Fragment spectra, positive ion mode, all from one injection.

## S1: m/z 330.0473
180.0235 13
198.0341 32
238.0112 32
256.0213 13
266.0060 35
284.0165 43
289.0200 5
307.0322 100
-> Likely iron adduct ion: FeC8H20NO9+. Confidence 0.65. Retention time: 2.9 min.

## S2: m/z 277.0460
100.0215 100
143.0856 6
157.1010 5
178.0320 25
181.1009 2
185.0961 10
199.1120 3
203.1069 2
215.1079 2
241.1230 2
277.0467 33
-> Best ion formula, uncertain: C13H13N2OS2+. Confidence 0.58. Retention time: 2.9 min.
Annotated peaks: 100.0215: C4H6NS+ | 143.0856: C11H11+ | 157.1010: C12H13+ | 178.0320: C9H8NOS+ loss of C4H5NS | 185.0961: C13H13O+ loss of N2S2 | 277.0467: precursor

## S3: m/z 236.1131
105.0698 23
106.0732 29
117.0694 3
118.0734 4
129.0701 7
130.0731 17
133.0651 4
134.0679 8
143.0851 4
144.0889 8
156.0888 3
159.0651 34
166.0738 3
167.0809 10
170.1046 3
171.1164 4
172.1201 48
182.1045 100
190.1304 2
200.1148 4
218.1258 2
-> Unassigned. Retention time: 2.9 min.

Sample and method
Sample origin: Pseudomonas
Mass spectrometer: Q Exactive
Preparation in this study: Crude Pseudomonas extract fractionated by SPE (20-100%) and numbered chromatographic fractions; LC-MS/MS on a Q Exactive.
Study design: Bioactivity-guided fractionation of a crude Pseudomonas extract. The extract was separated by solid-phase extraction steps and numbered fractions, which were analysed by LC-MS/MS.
Fraction: 1
Data set: Fractions Pseudomonas
Tags: Bioactivity guided fractionation
